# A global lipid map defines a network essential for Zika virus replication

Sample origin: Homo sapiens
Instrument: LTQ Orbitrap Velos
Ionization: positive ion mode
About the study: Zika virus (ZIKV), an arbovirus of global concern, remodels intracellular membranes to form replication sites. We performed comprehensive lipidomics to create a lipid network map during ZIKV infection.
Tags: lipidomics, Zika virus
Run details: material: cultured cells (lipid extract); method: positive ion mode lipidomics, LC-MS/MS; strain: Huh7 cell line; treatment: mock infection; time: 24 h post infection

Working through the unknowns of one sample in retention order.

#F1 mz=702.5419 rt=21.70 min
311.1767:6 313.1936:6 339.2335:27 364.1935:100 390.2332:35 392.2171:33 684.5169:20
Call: Ion formula C39H77NO7P+; adduct and structure open. This scan alone may not settle the call.

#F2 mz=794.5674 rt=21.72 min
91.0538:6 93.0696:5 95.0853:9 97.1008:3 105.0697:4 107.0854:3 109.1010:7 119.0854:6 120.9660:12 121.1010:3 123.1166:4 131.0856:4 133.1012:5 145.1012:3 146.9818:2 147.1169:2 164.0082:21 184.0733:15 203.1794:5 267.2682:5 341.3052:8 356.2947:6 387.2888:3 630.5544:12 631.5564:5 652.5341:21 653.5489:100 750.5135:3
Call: Ion formula C45H81NO8P+; adduct and structure open. Likely class: Glycerophospholipids. This scan alone may not settle the call. Confidence 0.94.
Peak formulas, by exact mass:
- 653.5489 = C43H73O4+
- 356.2947 = C24H38NO+
- 341.3052 = C21H41O3+
- 267.2682 = C18H35O+
- 203.1794 = C15H23+
- 184.0733 = C5H15NO4P+
- 133.1012 = C10H13+
- 131.0856 = C10H11+
- 119.0854 = C9H11+
- 109.1010 = C8H13+
- 105.0697 = C8H9+
- 95.0853 = C7H11+
- 93.0696 = C7H9+
- 91.0538 = C7H7+

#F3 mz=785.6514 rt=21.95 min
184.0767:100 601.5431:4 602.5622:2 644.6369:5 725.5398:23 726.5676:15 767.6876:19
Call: Likely the lipid SM 40:2;O2 (C45H89N2O6P, [M+H]+). Confidence 0.88.

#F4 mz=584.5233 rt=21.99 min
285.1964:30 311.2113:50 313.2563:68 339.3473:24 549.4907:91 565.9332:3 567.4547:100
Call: Tentative composition C35H70NO5+. Some main peaks are unassigned, so the spectrum may be mixed.

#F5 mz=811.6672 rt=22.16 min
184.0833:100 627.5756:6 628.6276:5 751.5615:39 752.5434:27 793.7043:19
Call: Tentative composition C47H92N2O6P+. Confidence 0.51.
Peak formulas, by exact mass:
- 184.0833 = C8H12N2O3+•

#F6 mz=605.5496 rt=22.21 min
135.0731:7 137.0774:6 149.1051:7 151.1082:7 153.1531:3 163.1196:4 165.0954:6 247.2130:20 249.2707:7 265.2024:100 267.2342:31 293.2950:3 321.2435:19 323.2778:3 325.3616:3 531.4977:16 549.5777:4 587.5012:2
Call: Tentative composition C39H73O4+.

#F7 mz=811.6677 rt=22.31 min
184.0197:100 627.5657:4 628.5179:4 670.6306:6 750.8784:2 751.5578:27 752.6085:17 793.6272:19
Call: Tentative composition C47H92N2O6P+. Another ion of the same compound would help confirm this.

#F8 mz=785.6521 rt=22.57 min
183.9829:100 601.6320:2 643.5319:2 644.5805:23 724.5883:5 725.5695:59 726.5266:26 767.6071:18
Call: Tentative composition C45H90N2O6P+. Some main peaks are unassigned, so the spectrum may be mixed.

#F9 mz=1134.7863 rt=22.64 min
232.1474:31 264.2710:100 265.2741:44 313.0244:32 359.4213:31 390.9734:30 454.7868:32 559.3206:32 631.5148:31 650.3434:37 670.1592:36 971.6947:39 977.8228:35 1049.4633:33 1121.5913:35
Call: Tentative composition C60H112NO18+.

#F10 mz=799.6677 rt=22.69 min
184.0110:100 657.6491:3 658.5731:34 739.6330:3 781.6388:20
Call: Ion formula C46H92N2O6P+; adduct and structure open. This scan alone may not settle the call.

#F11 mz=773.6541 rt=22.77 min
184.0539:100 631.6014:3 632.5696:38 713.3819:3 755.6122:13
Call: Tentative composition C44H90N2O6P+. This scan alone may not settle the call.

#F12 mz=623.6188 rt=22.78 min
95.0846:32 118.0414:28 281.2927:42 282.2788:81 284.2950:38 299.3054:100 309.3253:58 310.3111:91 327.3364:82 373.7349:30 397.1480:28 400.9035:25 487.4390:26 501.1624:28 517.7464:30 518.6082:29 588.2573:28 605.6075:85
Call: Reads as inorganic or metal-containing ion. This scan alone may not settle the call. Confidence 0.78.

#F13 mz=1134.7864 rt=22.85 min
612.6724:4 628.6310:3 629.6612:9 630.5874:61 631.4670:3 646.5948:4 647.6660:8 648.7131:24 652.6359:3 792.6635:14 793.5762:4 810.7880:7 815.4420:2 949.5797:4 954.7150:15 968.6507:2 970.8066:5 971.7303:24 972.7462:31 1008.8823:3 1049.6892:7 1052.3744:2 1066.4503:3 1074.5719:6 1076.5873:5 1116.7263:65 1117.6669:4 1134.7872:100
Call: Tentative composition C60H112NO18+. This scan alone may not settle the call.

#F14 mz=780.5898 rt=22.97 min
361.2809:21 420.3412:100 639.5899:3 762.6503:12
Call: Tentative composition C45H83NO7P+. This scan alone may not settle the call.

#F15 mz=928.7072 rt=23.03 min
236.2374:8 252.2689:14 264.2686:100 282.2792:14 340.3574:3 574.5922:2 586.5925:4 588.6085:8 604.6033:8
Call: Tentatively the lipid Hex2Cer 40:1;O2 (C52H99NO13, [M+H-H2O]+). Confidence 0.69.
Peak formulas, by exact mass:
- 604.6033 = C40H78NO2+
- 588.6085 = C40H78NO+
- 282.2792 = C18H36NO+
- 264.2686 = C18H34N+
- 252.2689 = C17H34N+
- 236.2374 = C16H30N+

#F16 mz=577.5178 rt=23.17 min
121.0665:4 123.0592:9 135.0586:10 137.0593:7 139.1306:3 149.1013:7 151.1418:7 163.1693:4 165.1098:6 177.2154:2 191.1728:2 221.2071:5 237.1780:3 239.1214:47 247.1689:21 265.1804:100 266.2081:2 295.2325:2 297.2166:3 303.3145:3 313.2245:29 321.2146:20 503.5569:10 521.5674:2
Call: Tentative composition C37H69O4+. Confidence 0.53.
Peak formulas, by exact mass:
- 265.1804 = C16H25O3+
- 247.1689 = C16H23O2+
- 137.0593 = C8H9O2+

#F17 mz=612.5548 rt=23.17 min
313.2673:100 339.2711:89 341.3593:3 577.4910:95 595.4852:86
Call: Ion formula C37H74NO5+; adduct and structure open. This scan alone may not settle the call. Some main peaks are unassigned, so the spectrum may be mixed.

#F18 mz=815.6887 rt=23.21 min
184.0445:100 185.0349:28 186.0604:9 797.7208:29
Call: Tentatively the lipid SM 42:2;O2 (C47H93N2O6P, [M+H]+). What was isolated is the M+2 isotope of that ion. Confidence 0.63.

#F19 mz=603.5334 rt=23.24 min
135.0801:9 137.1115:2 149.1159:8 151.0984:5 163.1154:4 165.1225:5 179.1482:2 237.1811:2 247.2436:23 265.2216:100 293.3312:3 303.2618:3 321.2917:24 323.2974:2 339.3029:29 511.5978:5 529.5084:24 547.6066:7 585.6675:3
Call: Ion formula C39H71O4+; adduct and structure open. This scan alone may not settle the call. Some main peaks are unassigned, so the spectrum may be mixed.
